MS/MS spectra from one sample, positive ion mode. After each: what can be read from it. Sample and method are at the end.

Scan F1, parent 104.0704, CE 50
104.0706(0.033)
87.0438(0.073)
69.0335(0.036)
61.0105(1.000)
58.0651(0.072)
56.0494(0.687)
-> Ion C4H10NO2+, likely [M+H]+ of C4H9NO2; structure open. Much of the strong signal is not assigned to this ion. The spectrum may be mixed. tR 6.5 min.

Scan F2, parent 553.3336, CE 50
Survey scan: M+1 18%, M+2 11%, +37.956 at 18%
244.1290(0.308) [C10H18N3O4+]
211.1443(0.071) [C11H19N2O2+]
183.1493(0.066) [C10H19N2O+]
147.0763(0.159) [C5H11N2O3+]
130.0502(0.090) [C5H8NO3+]
98.0603(0.038)
86.0961(0.085) [C5H12N+]
72.0807(0.084) [C4H10N+]
70.0650(1.000) [C4H8N+]
-> Tentatively CC(C)CC(N)C(=O)N1CCCC1C(=O)NC(C(=O)N1CCCC1C(=O)NC(CCC(N)=O)C(=O)O)C(C)C or a related isomer (C26H44N6O7, [M+H]+). tR 6.5 min.
Possible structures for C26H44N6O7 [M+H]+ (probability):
- CC(C)CC(N)C(=O)N1CCCC1C(=O)NC(C(=O)N1CCCC1C(=O)NC(CCC(N)=O)C(=O)O)C(C)C: 0.53
- something else: 0.47

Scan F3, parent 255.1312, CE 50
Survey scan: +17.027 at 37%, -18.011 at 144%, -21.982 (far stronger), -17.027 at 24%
255.1338(0.408) [C10H20N2NaO4+ precursor]
158.1173(0.157) [C8H16NO2+ (C2H4NNaO2 lost)]
142.0475(0.405) [C4H9NNaO3+]
122.9988(0.153)
110.0960(0.245) [C7H12N+]
98.0605(0.259) [C5H8NO+]
94.8929(0.132)
86.0958(0.745) [C5H12N+]
78.8953(0.147)
70.0650(1.000) [C4H8N+]
69.0698(0.198) [C5H9+]
-> Ion C10H20N2NaO4+, likely [M+Na]+ of C10H20N2O4; structure open. Class: Carboxylic acids and derivatives. A better scan would help confirm this. tR 6.6 min.

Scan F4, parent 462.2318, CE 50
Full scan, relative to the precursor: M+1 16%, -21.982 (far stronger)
462.2318(1.000) [C20H33N5NaO6+ precursor]
444.2201(0.065) [C20H31N5NaO5+ (H2O lost)]
422.1429(0.055)
391.1959(0.804)
380.8950(0.056)
373.1854(0.085)
294.1424(0.239) [C12H21N3NaO4+]
142.1022(0.056)
136.9769(0.051)
128.0095(0.051) [C3H2N3O3+]
92.9249(0.058)
75.9226(0.054)
72.0806(0.097) [C4H10N+]
70.0651(0.197) [C4H8N+]
-> Ion C20H33N5NaO6+, likely [M+Na]+ of C20H33N5O6; structure open. tR 6.6 min.

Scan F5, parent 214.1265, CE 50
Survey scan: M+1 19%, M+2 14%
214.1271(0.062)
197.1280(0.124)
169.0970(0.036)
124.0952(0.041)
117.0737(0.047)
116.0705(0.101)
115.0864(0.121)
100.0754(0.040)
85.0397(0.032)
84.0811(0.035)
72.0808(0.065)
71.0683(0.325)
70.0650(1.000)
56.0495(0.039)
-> Tentatively Pro-Pro, O=C(O)C1CCCN1C(=O)C1CCCN1 or a related isomer (C10H16N2O3, [M+H]+). Class: Carboxylic acids and derivatives. The selected precursor is its M+1 isotope peak. tR 6.6 min.

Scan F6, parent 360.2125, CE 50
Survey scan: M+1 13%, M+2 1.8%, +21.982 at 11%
247.1284(0.032)
215.1391(0.075) [C10H19N2O3+]
197.1289(0.052) [C10H17N2O2+]
185.1648(0.131) [C10H21N2O+]
148.0600(0.054) [C5H10NO4+]
129.0656(0.038)
118.0857(0.038)
102.0548(0.060) [C4H8NO2+]
86.0963(1.000) [C5H12N+]
84.0443(0.133) [C4H6NO+]
72.0806(0.487) [C4H10N+]
69.0698(0.086) [C5H9+]
55.0541(0.038)
-> Tentatively Ile-Val-Glu, CCC(C)C(N)C(=O)NC(C(=O)NC(CCC(=O)O)C(=O)O)C(C)C or a related isomer (C16H29N3O6, [M+H]+). Class: Polypeptides. tR 6.6 min.
Possible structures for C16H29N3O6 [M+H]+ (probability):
- Ile-Val-Glu, CCC(C)C(N)C(=O)NC(C(=O)NC(CCC(=O)O)C(=O)O)C(C)C: 0.42
- Leu-Val-Glu, CC(C)CC(N)C(=O)NC(C(=O)NC(CCC(=O)O)C(=O)O)C(C)C: 0.06
- Val-Ile-Glu, CCC(C)C(NC(=O)C(N)C(C)C)C(=O)NC(CCC(=O)O)C(=O)O: 0.04
- something else: 0.48

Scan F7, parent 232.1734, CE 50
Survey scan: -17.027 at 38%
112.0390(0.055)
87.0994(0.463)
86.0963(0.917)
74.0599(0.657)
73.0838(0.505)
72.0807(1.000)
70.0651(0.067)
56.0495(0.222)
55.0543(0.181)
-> Tentatively ValylIsoleucine, CCC(C)C(NC(=O)C(N)C(C)C)C(=O)O or a related isomer (C11H22N2O3, [M+H]+). Class: Carboxylic acids and derivatives. The selected precursor is its M+1 isotope peak. tR 6.6 min.

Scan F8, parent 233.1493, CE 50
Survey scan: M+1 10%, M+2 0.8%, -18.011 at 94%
187.1434(0.057) [C9H19N2O2+ (CH2O2 lost)]
132.1017(0.140) [C6H14NO2+]
86.0963(0.433) [C5H12N+]
84.0444(0.033)
74.0599(1.000) [C3H8NO+]
58.0651(0.053) [C3H8N+]
56.0494(0.227) [C3H6N+]
-> Ion C10H21N2O4+, likely [M+H]+ of C10H20N2O4; structure open. tR 6.6 min.
Possible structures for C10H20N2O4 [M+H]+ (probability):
- Threonylleucine, CC(C)CC(NC(=O)C(N)C(C)O)C(=O)O: 0.30
- Thr-Ile, CCC(C)C(NC(=O)C(N)C(C)O)C(=O)O: 0.10
- something else: 0.60

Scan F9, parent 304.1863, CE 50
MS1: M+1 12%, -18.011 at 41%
212.2370(0.117)
187.1440(0.918) [C9H19N2O2+]
143.1173(0.085) [C7H15N2O+]
142.1225(0.176) [C8H16NO+]
124.1123(0.047) [C8H14N+]
101.0708(0.282) [C4H9N2O+]
91.0541(0.460) [C7H7+]
86.0963(1.000) [C5H12N+]
84.0444(0.086) [C4H6NO+]
74.0599(0.501) [C3H8NO+]
72.0806(0.041) [C4H10N+]
69.0697(0.106) [C5H9+]
58.0650(0.228) [C3H8N+]
56.0494(0.181) [C3H6N+]
-> Tentatively Thr-Ile-Ala, CCC(C)C(NC(=O)C(N)C(C)O)C(=O)NC(C)C(=O)O or a related isomer (C13H25N3O5, [M+H]+). tR 6.6 min.
Possible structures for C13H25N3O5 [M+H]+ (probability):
- Thr-Ile-Ala, CCC(C)C(NC(=O)C(N)C(C)O)C(=O)NC(C)C(=O)O: 0.61
- Thr-Leu-Ala, CC(C)CC(NC(=O)C(N)C(C)O)C(=O)NC(C)C(=O)O: 0.04
- Thr-Ala-Ile, CCC(C)C(NC(=O)C(C)NC(=O)C(N)C(C)O)C(=O)O: 0.03
- something else: 0.32

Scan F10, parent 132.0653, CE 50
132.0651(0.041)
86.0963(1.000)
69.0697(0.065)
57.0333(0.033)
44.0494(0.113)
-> Ion formula C5H10NO3+; adduct and structure open. Much of the strong signal is not assigned to this ion. The spectrum may be mixed. tR 6.6 min.

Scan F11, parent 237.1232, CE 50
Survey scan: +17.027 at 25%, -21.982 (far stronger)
166.0865(0.201) [C9H12NO2+ (C3H5NO lost)]
146.0602(0.216) [C9H8NO+ (C3H9NO2 lost)]
120.0805(1.000) [C8H10N+]
110.0711(0.205)
-> Tentative composition C12H17N2O3+. Class: Carboxylic acids and derivatives. tR 6.6 min.

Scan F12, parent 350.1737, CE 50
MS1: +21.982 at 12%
217.1318(0.075)
203.1143(0.164)
184.9510(0.073)
173.1284(1.000) [C8H17N2O2+]
150.0584(0.069) [C5H12NO2S+]
128.1068(0.195) [C7H14NO+]
120.0807(0.199) [C8H10N+]
101.0707(0.276) [C4H9N2O+]
84.0443(0.091) [C4H6NO+]
74.0599(0.448) [C3H8NO+]
72.0807(0.899) [C4H10N+]
70.0650(0.530) [C4H8N+]
56.0495(0.258) [C3H6N+]
55.0542(0.092) [C4H7+]
-> Tentatively Thr-Val-Met, CSCCC(NC(=O)C(NC(=O)C(N)C(C)O)C(C)C)C(=O)O or a related isomer (C14H27N3O5S, [M+H]+). tR 6.6 min.
Possible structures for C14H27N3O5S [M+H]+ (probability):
- Thr-Val-Met, CSCCC(NC(=O)C(NC(=O)C(N)C(C)O)C(C)C)C(=O)O: 0.63
- Val-Thr-Met, CSCCC(NC(=O)C(NC(=O)C(N)C(C)C)C(C)O)C(=O)O: 0.05
- something else: 0.32

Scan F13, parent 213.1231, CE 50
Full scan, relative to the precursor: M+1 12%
213.1230(0.087) [C10H17N2O3+ precursor]
123.0914(0.062) [C7H11N2+ (C3H6O3 lost)]
116.0704(0.116) [C5H10NO2+ (C5H7NO lost)]
70.0650(1.000) [C4H8N+]
-> Tentatively Pro-Pro, O=C(O)C1CCCN1C(=O)C1CCCN1 or a related isomer (C10H16N2O3, [M+H]+). Class: Carboxylic acids and derivatives. tR 6.6 min.
Possible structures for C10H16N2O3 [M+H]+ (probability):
- Pro-Pro, O=C(O)C1CCCN1C(=O)C1CCCN1: 0.58
- something else: 0.42

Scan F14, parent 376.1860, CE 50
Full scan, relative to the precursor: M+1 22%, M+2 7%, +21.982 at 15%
279.1349(0.035)
233.1283(0.122) [C13H17N2O2+]
215.1401(0.030)
183.1128(0.041) [C9H15N2O2+]
166.0864(0.048) [C9H12NO2+]
136.0756(0.128) [C8H10NO+]
129.1024(0.033)
120.0805(0.292) [C8H10N+]
116.0706(0.088) [C5H10NO2+]
84.0807(0.050) [C5H10N+]
84.0441(0.074) [C4H6NO+]
72.0807(0.095) [C4H10N+]
70.0650(1.000) [C4H8N+]
-> Tentatively Pro-Tyr-Pro, O=C(NC(Cc1ccc(O)cc1)C(=O)N1CCCC1C(=O)O)C1CCCN1 or a related isomer (C19H25N3O5, [M+H]+). tR 6.6 min.
Possible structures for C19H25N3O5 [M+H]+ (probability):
- Pro-Tyr-Pro, O=C(NC(Cc1ccc(O)cc1)C(=O)N1CCCC1C(=O)O)C1CCCN1: 0.24
- something else: 0.76

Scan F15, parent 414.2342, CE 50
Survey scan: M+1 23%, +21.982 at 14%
244.1288(0.118) [C10H18N3O4+]
187.1076(0.223) [C8H15N2O3+]
155.0812(0.207) [C7H11N2O2+]
143.1177(0.129) [C7H15N2O+]
127.0864(0.327) [C6H11N2O+]
86.0965(0.057) [C5H12N+]
72.0807(0.241) [C4H10N+]
71.0685(0.046)
70.0650(1.000) [C4H8N+]
-> Tentatively CC(N)C(=O)NC(C(=O)NCC(=O)N1CCCC1C(=O)NC(C)C(=O)O)C(C)C or a related isomer (C18H31N5O6, [M+H]+). Class: Polypeptides. tR 6.6 min.
Possible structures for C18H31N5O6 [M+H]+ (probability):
- CC(N)C(=O)NC(C(=O)NCC(=O)N1CCCC1C(=O)NC(C)C(=O)O)C(C)C: 0.39
- CC(NC(=O)C1CCCN1C(=O)CNC(=O)C(C)NC(=O)C(N)C(C)C)C(=O)O (in silico): 0.03
- something else: 0.58

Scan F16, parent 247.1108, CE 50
116.0707(0.059) [C5H10NO2+]
104.0530(0.044) [C4H10NS+]
72.0807(0.041) [C4H10N+]
70.0650(1.000) [C4H8N+]
61.0107(0.034)
56.0495(0.056) [C3H6N+]
-> Likely Methionylproline, CSCCC(N)C(=O)N1CCCC1C(=O)O or a close isomer (C10H18N2O3S, [M+H]+). Class: Carboxylic acids and derivatives. tR 6.6 min.
Possible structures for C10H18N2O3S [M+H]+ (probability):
- Methionylproline, CSCCC(N)C(=O)N1CCCC1C(=O)O: 0.73
- Prolyl-Methionine, CSCCC(NC(=O)C1CCCN1)C(=O)O: 0.04
- something else: 0.23

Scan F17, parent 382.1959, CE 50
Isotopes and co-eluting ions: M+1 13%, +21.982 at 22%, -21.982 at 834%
382.1959(0.112) [C18H28N3O6+ precursor]
283.1259(0.070)
269.1601(0.121)
253.1520(0.082)
251.1499(0.172)
234.1242(0.108) [C12H16N3O2+]
223.1568(0.102) [C13H21NO2+•]
223.1078(0.117) [C11H15N2O3+]
178.1335(0.093) [C10H16N3+]
173.1287(0.069) [C8H17N2O2+]
170.0428(0.107)
166.0608(0.106) [C7H8N3O2+]
156.0762(0.077) [C6H10N3O2+]
136.0757(0.224) [C8H10NO+]
110.0711(1.000) [C5H8N3+]
95.0608(0.051) [C5H7N2+]
86.0964(0.185) [C5H12N+]
83.0599(0.061) [C4H7N2+]
74.0599(0.081) [C3H8NO+]
74.0024(0.044)
72.0809(0.150) [C4H10N+]
70.0652(0.084) [C4H8N+]
60.0444(0.061) [C2H6NO+]
56.0496(0.047) [C3H6N+]
-> Tentatively Thr-Val-Tyr, CC(C)C(NC(=O)C(N)C(C)O)C(=O)NC(Cc1ccc(O)cc1)C(=O)O or a related isomer (C18H27N3O6, [M+H]+). tR 6.6 min.
Possible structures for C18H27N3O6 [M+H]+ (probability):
- Thr-Val-Tyr, CC(C)C(NC(=O)C(N)C(C)O)C(=O)NC(Cc1ccc(O)cc1)C(=O)O: 0.36
- something else: 0.64

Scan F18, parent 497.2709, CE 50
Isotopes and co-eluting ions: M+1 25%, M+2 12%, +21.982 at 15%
244.1290(0.087) [C10H18N3O4+]
187.1074(0.097) [C8H15N2O3+]
169.1331(0.068) [C9H17N2O+]
155.0813(0.225) [C7H11N2O2+]
127.0864(0.351) [C6H11N2O+]
72.0806(0.055) [C4H10N+]
70.0650(1.000) [C4H8N+]
-> Tentatively CC(NC(=O)C1CCCN1C(=O)CNC(=O)C(NC(=O)C1CCCN1C(=O)CN)C(C)C)C(=O)O or a related isomer (C22H36N6O7, [M+H]+). Class: Polypeptides. tR 6.6 min.
Possible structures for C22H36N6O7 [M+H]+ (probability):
- CC(NC(=O)C1CCCN1C(=O)CNC(=O)C(NC(=O)C1CCCN1C(=O)CN)C(C)C)C(=O)O: 0.55
- something else: 0.45

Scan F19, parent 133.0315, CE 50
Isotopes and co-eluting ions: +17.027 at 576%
133.0316(0.339) [C5H9O2S+ precursor]
105.0005(0.059) [C3H5O2S+ (C2H4 lost)]
91.0213(0.040)
87.0995(0.302)
87.0261(1.000) [C4H7S+ (CH2O2 lost)]
86.0963(0.073)
85.0282(0.112) [C4H5O2+ (CH4S lost)]
85.0105(0.079) [C4H5S+ (CH4O2 lost)]
77.0053(0.061) [C2H5OS+ (C3H4O lost)]
75.0262(0.036)
74.9900(0.040)
70.0731(0.032)
61.0105(0.856) [C2H5S+ (C3H4O2 lost)]
58.9949(0.131) [C2H3S+ (C3H6O2 lost)]
57.0333(0.097) [C3H5O+ (C2H4OS lost)]
53.0386(0.057) [C4H5+ (CH4O2S lost)]
44.9792(0.332) [CHS+ (C4H8O2 lost)]
44.0494(0.036)
-> Ion C5H9O2S+, likely [M+H]+ of C5H8O2S; structure open. tR 6.6 min.
Possible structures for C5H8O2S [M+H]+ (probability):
- 3-methylsulfanyloxolan-2-one, CSC1CCOC1=O: 0.19
- something else: 0.81

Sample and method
Organism or sample type: Escherichia coli
Acquired on: Thermo Orbitrap Exploris 240
Time: 0 h
Material: culture supernatant
Strain: clinical isolate
Dose: 4x MIC
Dataset: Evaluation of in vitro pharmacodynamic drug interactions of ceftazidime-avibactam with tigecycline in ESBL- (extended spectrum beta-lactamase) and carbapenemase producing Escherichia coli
